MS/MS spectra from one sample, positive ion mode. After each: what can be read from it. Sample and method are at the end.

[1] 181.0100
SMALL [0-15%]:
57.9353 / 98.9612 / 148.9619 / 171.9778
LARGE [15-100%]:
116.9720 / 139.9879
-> Reads as inorganic or metal-containing ion. Estimated probability 0.80. Eluted at 7.7 min.

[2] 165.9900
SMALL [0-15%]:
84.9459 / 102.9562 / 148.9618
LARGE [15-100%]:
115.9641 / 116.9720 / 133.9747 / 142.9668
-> Reads as inorganic or metal-containing ion. Estimated probability 0.80. Eluted at 8.0 min.

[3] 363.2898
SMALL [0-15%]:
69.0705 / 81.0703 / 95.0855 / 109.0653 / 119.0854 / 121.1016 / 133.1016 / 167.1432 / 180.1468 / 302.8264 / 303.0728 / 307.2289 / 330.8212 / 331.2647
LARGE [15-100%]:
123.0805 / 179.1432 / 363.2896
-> Tentatively methyl 11-(3,4-dimethyl-5-pentylfuran-2-yl)undec-10-enoate, CCCCCc1oc(C=CCCCCCCCCC(=O)OC)c(C)c1C or a related isomer (C23H38O3, [M+H]+). Likely class: Fatty Acyls. Estimated probability 0.54. Eluted at 7.8 min.
Chance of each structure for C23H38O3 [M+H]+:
0.54 methyl 11-(3,4-dimethyl-5-pentylfuran-2-yl)undec-10-enoate, CCCCCc1oc(C=CCCCCCCCCC(=O)OC)c(C)c1C
0.46 none of these
Peaks:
69.0705 C5H9+
109.0653 C7H9O+
119.0854 C9H11+
123.0805 C8H11O+
179.1432 C12H19O+ (loss of C11H20O2)
331.2647 C22H35O2+ (loss of CH4O)
363.2896 precursor

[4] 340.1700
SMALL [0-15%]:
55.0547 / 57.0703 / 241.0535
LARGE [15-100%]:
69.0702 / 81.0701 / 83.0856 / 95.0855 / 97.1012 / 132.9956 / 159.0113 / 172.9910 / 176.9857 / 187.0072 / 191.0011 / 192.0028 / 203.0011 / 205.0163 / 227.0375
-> Fragments with one fitting formula: 97.1012 C7H13+, 95.0855 C7H11+, 83.0856 C6H11+, 81.0701 C6H9+, 69.0702 C5H9+, 57.0703 C4H9+, 55.0547 C4H7+. Eluted at 7.7 min.

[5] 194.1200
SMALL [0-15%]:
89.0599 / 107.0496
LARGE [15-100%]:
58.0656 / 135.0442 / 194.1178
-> Likely formula C11H15NO2 ([M+H]+, ion C11H16NO2+). Estimated probability 0.83. Eluted at 7.6 min.
Chance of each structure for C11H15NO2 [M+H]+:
0.20 Butyl 4-aminobenzoate, CCCCOC(=O)c1ccc(N)cc1
0.04 pentyl pyridine-4-carboxylate, CCCCCOC(=O)c1ccncc1
0.76 none of these
Peaks:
58.0656 C3H8N+ (loss of C8H8O2)
107.0496 C7H7O+ (loss of C4H9NO)
135.0442 C8H7O2+ (loss of C3H9N)
194.1178 precursor

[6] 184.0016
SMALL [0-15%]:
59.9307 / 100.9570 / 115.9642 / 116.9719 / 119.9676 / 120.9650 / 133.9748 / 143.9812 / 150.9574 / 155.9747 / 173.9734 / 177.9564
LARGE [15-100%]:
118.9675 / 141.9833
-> Reads as inorganic or metal-containing ion. Estimated probability 0.80. Eluted at 8.1 min.

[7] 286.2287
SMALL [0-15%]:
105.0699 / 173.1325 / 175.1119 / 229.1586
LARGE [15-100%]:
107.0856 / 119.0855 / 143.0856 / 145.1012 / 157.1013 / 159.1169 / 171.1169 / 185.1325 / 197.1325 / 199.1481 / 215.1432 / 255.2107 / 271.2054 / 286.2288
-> Fragments with one fitting formula: 173.1325 C13H17+, 171.1169 C13H15+, 159.1169 C12H15+, 157.1013 C12H13+, 145.1012 C11H13+, 143.0856 C11H11+, 119.0855 C9H11+, 107.0856 C8H11+, 105.0699 C8H9+. Eluted at 7.6 min.

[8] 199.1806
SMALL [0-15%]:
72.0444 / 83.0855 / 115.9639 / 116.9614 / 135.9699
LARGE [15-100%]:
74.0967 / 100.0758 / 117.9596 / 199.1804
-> Likely formula C11H22N2O ([M+H]+, ion C11H23N2O+). Likely class: Organic carbonic acids and derivatives. Estimated probability 0.76. Eluted at 7.8 min.
Chance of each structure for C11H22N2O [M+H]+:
0.49 3-cyclohexyl-1,1-diethylurea, CCN(CC)C(=O)NC1CCCCC1
0.51 none of these
Peaks:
74.0967 C4H12N+ (loss of C7H11NO)
83.0855 C6H11+ (loss of C5H12N2O)
100.0758 C5H10NO+ (loss of C6H13N)
199.1804 precursor

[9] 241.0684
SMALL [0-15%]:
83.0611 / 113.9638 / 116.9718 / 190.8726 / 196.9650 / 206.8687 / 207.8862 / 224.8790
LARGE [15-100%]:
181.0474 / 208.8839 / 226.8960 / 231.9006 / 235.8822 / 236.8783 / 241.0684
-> Reads as inorganic or metal-containing ion. Estimated probability 0.80. Eluted at 7.9 min.

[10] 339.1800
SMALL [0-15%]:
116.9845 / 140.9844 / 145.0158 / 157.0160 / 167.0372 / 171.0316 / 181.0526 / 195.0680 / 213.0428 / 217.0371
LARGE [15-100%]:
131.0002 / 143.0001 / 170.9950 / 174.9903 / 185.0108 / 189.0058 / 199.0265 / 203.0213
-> Reads as metal adduct ion. Estimated probability 0.66. Eluted at 8.1 min.

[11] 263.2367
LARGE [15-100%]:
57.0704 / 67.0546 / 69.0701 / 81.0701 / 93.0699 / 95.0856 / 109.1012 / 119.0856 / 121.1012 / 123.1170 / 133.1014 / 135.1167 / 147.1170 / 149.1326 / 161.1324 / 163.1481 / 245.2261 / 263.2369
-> The ion is C18H31O+. Likely class: Fatty Acyls. Estimated probability 1.00. Eluted at 7.7 min.
Peaks:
57.0704 C4H9+
67.0546 C5H7+ (loss of C13H24O)
69.0701 C5H9+ (loss of C13H22O)
81.0701 C6H9+ (loss of C12H22O)
93.0699 C7H9+ (loss of C11H22O)
95.0856 C7H11+ (loss of C11H20O)
109.1012 C8H13+ (loss of C10H18O)
119.0856 C9H11+ (loss of C9H20O)
121.1012 C9H13+ (loss of C9H18O)
123.1170 C9H15+ (loss of C9H16O)
133.1014 C10H13+ (loss of C8H18O)
135.1167 C10H15+ (loss of C8H16O)
147.1170 C11H15+ (loss of C7H16O)
149.1326 C11H17+ (loss of C7H14O)
161.1324 C12H17+ (loss of C6H14O)
163.1481 C12H19+ (loss of C6H12O)
245.2261 C18H29+ (loss of H2O)
263.2369 precursor

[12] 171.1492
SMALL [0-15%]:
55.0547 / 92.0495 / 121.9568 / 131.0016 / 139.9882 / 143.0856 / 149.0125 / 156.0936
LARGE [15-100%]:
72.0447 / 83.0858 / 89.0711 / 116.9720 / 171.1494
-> Tentatively 3-Cyclohexyl-1,1-dimethylurea, CN(C)C(=O)NC1CCCCC1 (C9H18N2O, [M+H]+). Estimated probability 0.57. Eluted at 7.6 min.
Chance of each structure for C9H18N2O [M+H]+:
0.57 3-Cyclohexyl-1,1-dimethylurea, CN(C)C(=O)NC1CCCCC1
0.43 none of these
Peaks:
55.0547 C4H7+ (loss of C5H12N2O)
72.0447 C3H6NO+ (loss of C6H13N)
83.0858 C6H11+ (loss of C3H8N2O)
89.0711 C3H9N2O+ (loss of C6H10)
92.0495 C6H6N+ (loss of C3H13NO)
171.1494 precursor

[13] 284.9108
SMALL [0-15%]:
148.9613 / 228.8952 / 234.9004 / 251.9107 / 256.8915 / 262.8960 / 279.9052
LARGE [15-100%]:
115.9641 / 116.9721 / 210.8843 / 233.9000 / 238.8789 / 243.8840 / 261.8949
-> Reads as inorganic or metal-containing ion. Estimated probability 0.80. Eluted at 7.8 min.

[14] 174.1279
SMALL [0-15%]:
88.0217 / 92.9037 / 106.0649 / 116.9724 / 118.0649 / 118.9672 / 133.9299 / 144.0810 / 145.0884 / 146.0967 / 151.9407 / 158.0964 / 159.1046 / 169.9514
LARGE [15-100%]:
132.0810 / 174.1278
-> Likely 2,2,4-Trimethyl-1,2-dihydroquinoline, CC1=CC(C)(C)Nc2ccccc21 (C12H15N, [M+H]+). Estimated probability 0.80. Eluted at 7.9 min.
Chance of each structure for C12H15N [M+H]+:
0.80 2,2,4-Trimethyl-1,2-dihydroquinoline, CC1=CC(C)(C)Nc2ccccc21
0.20 none of these
Peaks:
118.0649 C8H8N+ (loss of C4H8)
132.0810 C9H10N+ (loss of C3H6)
144.0810 C10H10N+ (loss of C2H6)
145.0884 C10H11N+•
146.0967 C10H12N+ (loss of C2H4)
158.0964 C11H12N+ (loss of CH4)
159.1046 C11H13N+•
174.1278 precursor

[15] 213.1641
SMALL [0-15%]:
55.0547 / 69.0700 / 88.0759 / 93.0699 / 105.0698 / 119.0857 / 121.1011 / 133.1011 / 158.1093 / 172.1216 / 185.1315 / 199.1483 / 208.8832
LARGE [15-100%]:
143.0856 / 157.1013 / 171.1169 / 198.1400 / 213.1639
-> Tentative composition C16H21+. Estimated probability 0.80. Eluted at 7.6 min.
Peaks:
69.0700 C5H9+ (loss of C11H12)
93.0699 C7H9+ (loss of C9H12)
105.0698 C8H9+ (loss of C8H12)
119.0857 C9H11+ (loss of C7H10)
143.0856 C11H11+ (loss of C5H10)
157.1013 C12H13+ (loss of C4H8)
158.1093 C12H14+•
171.1169 C13H15+ (loss of C3H6)
198.1400 C15H18+•
199.1483 C15H19+ (loss of CH2)
213.1639 precursor

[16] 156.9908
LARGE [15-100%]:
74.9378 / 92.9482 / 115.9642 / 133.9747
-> Reads as inorganic or metal-containing ion. Estimated probability 0.80. Eluted at 8.1 min.

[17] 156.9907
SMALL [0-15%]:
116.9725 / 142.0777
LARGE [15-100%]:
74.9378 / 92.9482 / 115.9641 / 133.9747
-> Reads as inorganic or metal-containing ion. Estimated probability 0.80. Eluted at 7.6 min.

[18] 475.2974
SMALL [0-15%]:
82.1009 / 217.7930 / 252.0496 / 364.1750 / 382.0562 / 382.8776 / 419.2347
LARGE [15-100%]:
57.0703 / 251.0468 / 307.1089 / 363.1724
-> Tentatively bis(2,4-ditert-butylphenyl) hydrogen phosphate, CC(C)(C)c1ccc(OP(=O)(O)Oc2ccc(C(C)(C)C)cc2C(C)(C)C)c(C(C)(C)C)c1 (C28H43O4P, [M+H]+). Likely class: Organic phosphoric acids and derivatives. Estimated probability 0.58. Eluted at 8.0 min.
Chance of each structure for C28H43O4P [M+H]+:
0.58 bis(2,4-ditert-butylphenyl) hydrogen phosphate, CC(C)(C)c1ccc(OP(=O)(O)Oc2ccc(C(C)(C)C)cc2C(C)(C)C)c(C(C)(C)C)c1
0.42 none of these
Peaks:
57.0703 C4H9+
251.0468 C12H12O4P+
307.1089 C16H20O4P+ (loss of C12H24)
363.1724 C20H28O4P+ (loss of C8H16)
419.2347 C24H36O4P+ (loss of C4H8)

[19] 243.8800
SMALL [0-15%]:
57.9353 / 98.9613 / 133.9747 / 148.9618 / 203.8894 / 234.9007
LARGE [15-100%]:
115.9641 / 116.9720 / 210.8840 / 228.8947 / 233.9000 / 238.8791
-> Reads as inorganic or metal-containing ion. Estimated probability 0.80. Eluted at 7.9 min.

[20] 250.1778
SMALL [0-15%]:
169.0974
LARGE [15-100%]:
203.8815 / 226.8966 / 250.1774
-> The ion is C13H25NNaO2+. This ion alone may not settle the call. Eluted at 8.0 min.

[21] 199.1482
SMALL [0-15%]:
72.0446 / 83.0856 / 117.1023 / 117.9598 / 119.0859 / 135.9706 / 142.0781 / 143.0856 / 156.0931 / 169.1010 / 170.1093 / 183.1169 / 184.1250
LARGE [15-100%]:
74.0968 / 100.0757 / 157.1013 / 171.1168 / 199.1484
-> The ion is C15H19+. Eluted at 7.6 min.

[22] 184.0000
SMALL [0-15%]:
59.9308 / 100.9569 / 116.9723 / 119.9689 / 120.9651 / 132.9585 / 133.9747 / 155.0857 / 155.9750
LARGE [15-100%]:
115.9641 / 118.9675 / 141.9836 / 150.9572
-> Reads as inorganic or metal-containing ion. Estimated probability 0.80. Eluted at 7.6 min.

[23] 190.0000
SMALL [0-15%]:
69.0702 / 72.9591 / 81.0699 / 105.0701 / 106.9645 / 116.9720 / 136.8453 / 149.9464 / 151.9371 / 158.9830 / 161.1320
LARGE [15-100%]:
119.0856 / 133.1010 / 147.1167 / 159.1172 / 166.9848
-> Reads as inorganic or metal-containing ion. This scan alone may not settle the call. Estimated probability 0.78. Eluted at 7.6 min.

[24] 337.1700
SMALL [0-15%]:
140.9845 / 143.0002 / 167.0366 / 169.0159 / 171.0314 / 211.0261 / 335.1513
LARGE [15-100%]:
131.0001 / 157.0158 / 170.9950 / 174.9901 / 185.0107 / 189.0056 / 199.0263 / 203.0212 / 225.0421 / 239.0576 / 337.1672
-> Likely nickel adduct ion: NiC15H35O2S+. Estimated probability 0.66. Eluted at 7.7 min.

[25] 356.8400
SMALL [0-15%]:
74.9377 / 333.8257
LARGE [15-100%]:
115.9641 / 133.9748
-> Reads as inorganic or metal-containing ion. Estimated probability 0.80. Eluted at 7.8 min.

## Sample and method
Species: Mus musculus
Acquired on: Q Exactive
Study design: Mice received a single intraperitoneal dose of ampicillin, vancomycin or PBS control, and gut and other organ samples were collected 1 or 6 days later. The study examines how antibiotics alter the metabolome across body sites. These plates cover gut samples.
This injection: method: reverse phase C18, positive ESI, Q Exactive; extract: methanol-water (1:1); material: pancreas
Study: ABX 3D Mouse Plates 1-16
Accession: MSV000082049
